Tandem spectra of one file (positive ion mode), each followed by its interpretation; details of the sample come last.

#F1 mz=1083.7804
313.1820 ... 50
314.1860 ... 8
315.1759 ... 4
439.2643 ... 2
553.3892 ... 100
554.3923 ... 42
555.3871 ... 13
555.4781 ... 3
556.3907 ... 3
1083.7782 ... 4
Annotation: Tentative composition C60H116NaO10S2+. Another ion of the same compound would help confirm this. Much of the strong signal is not assigned to this ion. Retention 692 s.

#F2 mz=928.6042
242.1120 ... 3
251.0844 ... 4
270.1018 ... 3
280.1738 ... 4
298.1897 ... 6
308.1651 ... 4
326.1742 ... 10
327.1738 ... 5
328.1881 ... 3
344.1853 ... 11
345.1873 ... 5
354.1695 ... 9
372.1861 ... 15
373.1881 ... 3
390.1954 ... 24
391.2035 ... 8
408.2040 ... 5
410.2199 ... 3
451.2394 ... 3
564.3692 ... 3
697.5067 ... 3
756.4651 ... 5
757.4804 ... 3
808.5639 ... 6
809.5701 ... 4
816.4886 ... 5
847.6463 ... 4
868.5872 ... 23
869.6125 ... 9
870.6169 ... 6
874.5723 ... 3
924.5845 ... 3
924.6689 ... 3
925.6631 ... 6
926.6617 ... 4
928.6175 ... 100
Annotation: Losses from the precursor: 3 H2O to 874.5723, C2H4O2 to 868.5872. Formula: undetermined. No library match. Retention 698 s.

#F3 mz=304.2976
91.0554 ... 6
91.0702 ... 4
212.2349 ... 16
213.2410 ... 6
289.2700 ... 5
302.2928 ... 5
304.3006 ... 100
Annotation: Ion formula C21H38N+; adduct and structure open. This scan alone may not settle the call. Retention 701 s.

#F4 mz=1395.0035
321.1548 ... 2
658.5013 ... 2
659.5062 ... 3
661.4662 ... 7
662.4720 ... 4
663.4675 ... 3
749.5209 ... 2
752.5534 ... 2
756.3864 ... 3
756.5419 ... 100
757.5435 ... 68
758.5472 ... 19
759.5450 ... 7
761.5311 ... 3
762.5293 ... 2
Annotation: Tentative composition C75H146NO17P2+. Much of the strong signal is not assigned to this ion. Retention 711 s.

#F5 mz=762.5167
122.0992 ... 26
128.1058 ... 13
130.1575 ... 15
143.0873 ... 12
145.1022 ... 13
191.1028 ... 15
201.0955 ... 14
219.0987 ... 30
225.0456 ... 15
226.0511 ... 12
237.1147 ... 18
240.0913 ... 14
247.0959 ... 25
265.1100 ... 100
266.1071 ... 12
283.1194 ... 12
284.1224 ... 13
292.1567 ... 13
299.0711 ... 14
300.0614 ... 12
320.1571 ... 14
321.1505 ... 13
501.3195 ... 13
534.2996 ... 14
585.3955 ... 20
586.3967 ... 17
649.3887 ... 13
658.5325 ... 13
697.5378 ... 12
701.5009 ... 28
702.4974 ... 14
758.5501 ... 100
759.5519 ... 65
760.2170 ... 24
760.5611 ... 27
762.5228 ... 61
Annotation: Losses from the precursor: C2H4O2 to 702.4974. By mass alone: 145.1022 C11H13+. Formula: undetermined. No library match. Retention 712 s.

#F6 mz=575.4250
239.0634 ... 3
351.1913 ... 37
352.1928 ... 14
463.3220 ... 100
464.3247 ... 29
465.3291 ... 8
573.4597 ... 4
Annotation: Tentative composition C33H60NaO6+. This scan alone may not settle the call. Retention 721 s.

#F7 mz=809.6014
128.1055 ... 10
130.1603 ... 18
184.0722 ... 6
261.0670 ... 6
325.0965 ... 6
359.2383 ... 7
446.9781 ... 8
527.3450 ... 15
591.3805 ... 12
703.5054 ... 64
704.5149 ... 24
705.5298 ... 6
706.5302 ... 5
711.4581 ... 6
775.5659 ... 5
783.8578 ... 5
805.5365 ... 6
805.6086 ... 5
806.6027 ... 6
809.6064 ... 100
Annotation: Tentative composition C42H86N2O10P+. Retention 760 s.

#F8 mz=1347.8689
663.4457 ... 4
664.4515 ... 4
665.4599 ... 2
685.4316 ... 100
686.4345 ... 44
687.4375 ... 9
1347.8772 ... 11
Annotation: Tentative composition C84H126NaO8P2+. Another ion of the same compound would help confirm this. Much of the strong signal is not assigned to this ion. Retention 768 s.

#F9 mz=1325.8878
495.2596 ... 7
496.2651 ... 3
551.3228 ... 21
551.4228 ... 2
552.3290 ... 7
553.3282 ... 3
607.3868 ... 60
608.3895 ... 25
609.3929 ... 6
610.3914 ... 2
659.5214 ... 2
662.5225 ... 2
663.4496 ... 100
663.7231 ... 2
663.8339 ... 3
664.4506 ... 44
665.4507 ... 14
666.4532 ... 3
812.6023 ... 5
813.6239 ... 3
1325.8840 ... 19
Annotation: Tentative composition C84H127O8P2+. Another ion of the same compound would help confirm this. Much of the strong signal is not assigned to this ion. Retention 768 s.

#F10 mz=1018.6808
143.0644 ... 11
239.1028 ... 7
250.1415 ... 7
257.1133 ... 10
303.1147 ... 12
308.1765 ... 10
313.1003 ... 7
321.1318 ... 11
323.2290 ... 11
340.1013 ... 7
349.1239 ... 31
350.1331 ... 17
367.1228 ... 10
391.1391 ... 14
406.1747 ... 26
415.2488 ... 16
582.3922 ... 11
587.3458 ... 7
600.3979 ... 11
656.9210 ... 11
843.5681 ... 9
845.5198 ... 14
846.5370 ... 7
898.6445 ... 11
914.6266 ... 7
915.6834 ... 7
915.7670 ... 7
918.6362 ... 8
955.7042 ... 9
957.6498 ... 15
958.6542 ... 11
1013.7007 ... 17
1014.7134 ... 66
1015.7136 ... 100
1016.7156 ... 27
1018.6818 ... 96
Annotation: Tentative composition C53H92N7O12+. Retention 785 s.

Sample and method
Organism: Tunicata
Acquired on: Bruker Maxis qTOF
Preparation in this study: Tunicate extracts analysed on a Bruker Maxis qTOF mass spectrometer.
Setting: South Africa marine collection
Method: Bruker Maxis qTOF
Material: tunicate extract
Study: South African Tunicate Collection
